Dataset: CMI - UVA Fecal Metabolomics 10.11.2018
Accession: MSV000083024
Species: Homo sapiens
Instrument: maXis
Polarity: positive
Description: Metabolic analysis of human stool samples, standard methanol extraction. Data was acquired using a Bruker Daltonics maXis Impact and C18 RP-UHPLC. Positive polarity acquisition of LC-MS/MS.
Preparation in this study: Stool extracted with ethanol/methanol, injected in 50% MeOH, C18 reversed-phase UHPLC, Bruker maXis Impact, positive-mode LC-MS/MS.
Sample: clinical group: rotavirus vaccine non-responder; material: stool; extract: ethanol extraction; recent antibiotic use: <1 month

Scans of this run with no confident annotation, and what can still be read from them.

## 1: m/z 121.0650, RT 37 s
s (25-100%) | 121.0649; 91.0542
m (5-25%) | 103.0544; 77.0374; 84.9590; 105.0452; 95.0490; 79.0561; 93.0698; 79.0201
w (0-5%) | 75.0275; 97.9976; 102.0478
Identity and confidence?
Losses from the precursor: H2O to 103.0544, CO to 93.0698, CH2O to 91.0542. The ion is C8H9O+. This scan alone may not settle the call. Confidence 0.98.

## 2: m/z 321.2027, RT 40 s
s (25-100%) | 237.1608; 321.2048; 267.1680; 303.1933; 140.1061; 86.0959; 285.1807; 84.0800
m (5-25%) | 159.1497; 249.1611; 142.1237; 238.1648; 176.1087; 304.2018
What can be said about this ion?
Losses from the precursor: 2 H2O to 285.1807, C6H10O5 to 159.1497. By mass alone: 159.1497 C8H19N2O+, 86.0959 C5H12N+. Candidate ion formulas, none certain: C14H29N2O6+ 0.72. The first would be C14H28N2O6 as [M+H]+. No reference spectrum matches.

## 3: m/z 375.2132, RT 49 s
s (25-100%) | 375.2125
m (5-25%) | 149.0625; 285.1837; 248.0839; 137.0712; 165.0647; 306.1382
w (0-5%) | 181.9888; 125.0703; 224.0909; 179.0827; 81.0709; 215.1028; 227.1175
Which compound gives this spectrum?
By mass alone: 137.0712 C7H9N2O+. No formula scored well. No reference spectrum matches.

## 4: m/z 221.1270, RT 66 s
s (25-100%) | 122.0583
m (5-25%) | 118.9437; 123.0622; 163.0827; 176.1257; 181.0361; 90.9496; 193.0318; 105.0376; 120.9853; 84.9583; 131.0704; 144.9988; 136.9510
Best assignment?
The ion is C10H18N2NaO2+. This scan alone may not settle the call. Confidence 0.96.

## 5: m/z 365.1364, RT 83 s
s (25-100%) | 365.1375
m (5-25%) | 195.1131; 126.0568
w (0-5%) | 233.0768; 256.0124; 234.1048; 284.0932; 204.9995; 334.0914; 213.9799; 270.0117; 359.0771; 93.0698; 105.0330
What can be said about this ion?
The ion is C20H22NaO5+. This ion alone may not settle the call.

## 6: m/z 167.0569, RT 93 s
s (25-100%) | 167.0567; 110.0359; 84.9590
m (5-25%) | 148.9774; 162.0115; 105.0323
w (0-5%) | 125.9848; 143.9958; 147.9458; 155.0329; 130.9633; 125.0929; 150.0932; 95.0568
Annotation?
Likely 1-Methylxanthine, Cn1c(=O)[nH]c2nc[nH]c2c1=O (C6H6N4O2, [M+H]+).

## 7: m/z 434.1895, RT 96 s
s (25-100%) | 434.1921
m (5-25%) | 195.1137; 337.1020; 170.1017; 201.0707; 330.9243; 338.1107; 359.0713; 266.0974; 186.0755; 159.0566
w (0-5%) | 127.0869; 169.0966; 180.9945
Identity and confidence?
Tentative composition C25H28N3O2S+. This scan alone may not settle the call.

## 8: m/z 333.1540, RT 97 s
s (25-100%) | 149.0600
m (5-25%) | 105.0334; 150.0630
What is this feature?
[M+NH4]+ of C18H18O5; best candidate, uncertain: Diethylene glycol dibenzoate, O=C(OCCOCCOC(=O)c1ccccc1)c1ccccc1. What was isolated is the M+1 isotope of that ion. Confidence 0.53.

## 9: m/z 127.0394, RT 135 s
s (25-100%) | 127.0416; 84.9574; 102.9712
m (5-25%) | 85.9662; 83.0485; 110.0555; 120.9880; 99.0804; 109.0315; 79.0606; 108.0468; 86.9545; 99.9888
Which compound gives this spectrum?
Losses from the precursor: CO2 to 83.0485. No formula scored well. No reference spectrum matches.

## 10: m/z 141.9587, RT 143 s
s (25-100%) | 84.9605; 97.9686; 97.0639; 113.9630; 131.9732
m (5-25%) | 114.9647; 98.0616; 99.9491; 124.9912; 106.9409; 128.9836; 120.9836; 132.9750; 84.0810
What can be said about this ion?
Reads as inorganic or metal-containing ion. Confidence 0.65.

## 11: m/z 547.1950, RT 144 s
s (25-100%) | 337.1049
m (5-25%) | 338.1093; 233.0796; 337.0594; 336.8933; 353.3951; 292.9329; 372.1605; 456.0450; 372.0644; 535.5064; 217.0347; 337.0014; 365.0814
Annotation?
Tentative composition C29H32NaO9+. Confidence 0.54.

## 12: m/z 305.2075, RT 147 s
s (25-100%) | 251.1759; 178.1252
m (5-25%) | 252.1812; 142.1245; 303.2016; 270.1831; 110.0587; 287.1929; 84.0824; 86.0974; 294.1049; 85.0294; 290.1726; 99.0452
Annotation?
Losses from the precursor: 3 H2O to 251.1759. No formula scored well. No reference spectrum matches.

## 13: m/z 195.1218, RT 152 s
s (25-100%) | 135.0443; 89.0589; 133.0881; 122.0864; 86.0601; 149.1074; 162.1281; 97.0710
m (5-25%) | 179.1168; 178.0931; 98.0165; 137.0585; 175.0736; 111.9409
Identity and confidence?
By mass alone: 86.0601 C4H8NO+. No formula scored well. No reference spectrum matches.

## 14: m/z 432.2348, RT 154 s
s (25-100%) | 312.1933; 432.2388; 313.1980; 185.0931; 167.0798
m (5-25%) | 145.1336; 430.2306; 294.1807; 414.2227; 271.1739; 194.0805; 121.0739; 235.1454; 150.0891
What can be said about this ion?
Losses from the precursor: H2O to 414.2227. By mass alone: 145.1336 C7H17N2O+. No formula scored well. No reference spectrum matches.

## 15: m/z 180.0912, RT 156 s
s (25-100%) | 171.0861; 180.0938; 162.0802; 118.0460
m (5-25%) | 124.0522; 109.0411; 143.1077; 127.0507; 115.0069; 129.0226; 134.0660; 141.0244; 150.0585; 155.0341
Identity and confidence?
Losses from the precursor: H2O to 162.0802. By mass alone: 127.0507 C5H7N2O2+. No formula scored well. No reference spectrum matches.

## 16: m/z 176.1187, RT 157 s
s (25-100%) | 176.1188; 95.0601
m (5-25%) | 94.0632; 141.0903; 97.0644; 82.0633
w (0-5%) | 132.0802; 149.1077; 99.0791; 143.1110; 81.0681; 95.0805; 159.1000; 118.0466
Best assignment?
Losses from the precursor: HCN to 149.1077. C10H14N3+; most likely C10H13N3 as [M+H]+. No structure assigned. Confidence 0.83.

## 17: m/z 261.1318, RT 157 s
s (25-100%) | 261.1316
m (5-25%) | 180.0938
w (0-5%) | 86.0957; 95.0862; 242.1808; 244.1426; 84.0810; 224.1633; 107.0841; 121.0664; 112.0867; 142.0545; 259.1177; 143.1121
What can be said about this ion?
By mass alone: 112.0867 C5H10N3+, 95.0862 C7H11+, 84.0810 C5H10N+. No formula scored well. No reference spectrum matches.

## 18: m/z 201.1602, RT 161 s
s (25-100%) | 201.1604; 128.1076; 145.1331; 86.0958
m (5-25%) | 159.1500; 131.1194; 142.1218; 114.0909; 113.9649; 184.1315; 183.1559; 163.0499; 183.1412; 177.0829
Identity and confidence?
Losses from the precursor: C2H2O to 159.1500. C10H21N2O2+; most likely C10H20N2O2 as [M+H]+. No structure assigned.

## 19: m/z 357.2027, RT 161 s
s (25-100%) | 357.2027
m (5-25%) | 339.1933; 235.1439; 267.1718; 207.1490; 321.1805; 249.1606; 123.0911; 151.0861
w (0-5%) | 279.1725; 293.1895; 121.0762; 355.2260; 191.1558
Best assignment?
Losses from the precursor: 2 H2O to 321.1805. Tentative composition C17H29N2O6+. This ion alone may not settle the call. Confidence 0.81.

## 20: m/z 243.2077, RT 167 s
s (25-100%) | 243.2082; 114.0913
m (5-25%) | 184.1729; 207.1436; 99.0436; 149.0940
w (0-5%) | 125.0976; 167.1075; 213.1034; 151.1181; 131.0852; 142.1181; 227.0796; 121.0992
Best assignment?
C13H27N2O2+; most likely C13H26N2O2 as [M+H]+. No structure assigned. Confidence 0.71.

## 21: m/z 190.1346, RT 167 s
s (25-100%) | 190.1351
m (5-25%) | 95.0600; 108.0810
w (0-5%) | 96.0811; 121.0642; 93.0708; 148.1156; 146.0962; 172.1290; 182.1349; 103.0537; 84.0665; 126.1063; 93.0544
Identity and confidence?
C11H16N3+; most likely C11H15N3 as [M+H]+. No structure assigned. Confidence 0.81.

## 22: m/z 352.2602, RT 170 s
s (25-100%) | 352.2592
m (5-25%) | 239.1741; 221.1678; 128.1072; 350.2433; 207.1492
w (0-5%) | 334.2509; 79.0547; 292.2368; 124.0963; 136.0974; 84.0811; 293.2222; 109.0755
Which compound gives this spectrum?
By mass alone: 136.0974 C5H14NO3+, 128.1072 C7H14NO+, 79.0547 C6H7+. No formula scored well. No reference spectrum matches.

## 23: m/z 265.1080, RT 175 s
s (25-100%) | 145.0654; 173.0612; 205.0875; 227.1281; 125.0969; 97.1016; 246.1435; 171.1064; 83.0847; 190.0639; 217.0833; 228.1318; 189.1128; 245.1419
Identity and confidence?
Losses from the precursor: C2H4O2 to 205.0875. Tentative composition C14H17O5+.

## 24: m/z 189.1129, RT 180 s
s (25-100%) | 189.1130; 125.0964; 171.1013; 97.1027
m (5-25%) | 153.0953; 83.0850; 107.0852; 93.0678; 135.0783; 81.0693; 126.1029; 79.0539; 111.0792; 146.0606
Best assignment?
Losses from the precursor: H2O to 171.1013, CH2O2 + H2O to 125.0964. [M+H]+ of C9H16O4; best candidate, uncertain: Azelaic acid, O=C(O)CCCCCCCC(=O)O. This scan alone may not settle the call. Confidence 0.64.
Ranked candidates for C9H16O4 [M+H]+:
  Azelaic acid, O=C(O)CCCCCCCC(=O)O: 64%
  something else: 36%

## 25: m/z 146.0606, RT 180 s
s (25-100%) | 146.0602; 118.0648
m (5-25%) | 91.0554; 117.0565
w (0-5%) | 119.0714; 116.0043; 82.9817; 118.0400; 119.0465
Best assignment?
Losses from the precursor: CO to 118.0648. Tentative composition C9H8NO+. This scan alone may not settle the call. Confidence 0.75.

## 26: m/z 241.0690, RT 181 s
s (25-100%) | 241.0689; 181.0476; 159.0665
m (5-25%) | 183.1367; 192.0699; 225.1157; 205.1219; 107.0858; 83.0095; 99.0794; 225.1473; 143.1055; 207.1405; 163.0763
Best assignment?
Losses from the precursor: C2H4O2 to 181.0476. [M+Na]+ of C9H14O6; best candidate, uncertain: triacetin, CC(=O)OCC(COC(C)=O)OC(C)=O. Confidence 0.58.
Ranked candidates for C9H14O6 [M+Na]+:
  triacetin, CC(=O)OCC(COC(C)=O)OC(C)=O: 58%
  dimethyl 3-acetyloxypentanedioate, COC(=O)CC(CC(=O)OC)OC(C)=O: 4%
  something else: 38%

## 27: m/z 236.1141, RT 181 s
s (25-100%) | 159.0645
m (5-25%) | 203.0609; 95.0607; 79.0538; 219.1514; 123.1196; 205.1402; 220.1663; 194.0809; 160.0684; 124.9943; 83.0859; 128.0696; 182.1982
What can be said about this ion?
Tentative composition C9H18NO6+. This ion alone may not settle the call. Confidence 0.76.

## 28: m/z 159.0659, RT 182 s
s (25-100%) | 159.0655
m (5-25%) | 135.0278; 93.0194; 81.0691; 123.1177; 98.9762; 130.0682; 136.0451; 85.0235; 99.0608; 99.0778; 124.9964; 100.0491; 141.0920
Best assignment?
No formula scored well. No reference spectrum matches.

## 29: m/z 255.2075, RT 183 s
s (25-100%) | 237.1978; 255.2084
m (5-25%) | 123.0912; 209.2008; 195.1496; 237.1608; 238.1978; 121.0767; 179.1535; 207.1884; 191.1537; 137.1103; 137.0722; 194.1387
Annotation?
Losses from the precursor: H2O to 237.1978, CH2O2 to 209.2008. Tentative composition C14H27N2O2+. This scan alone may not settle the call.
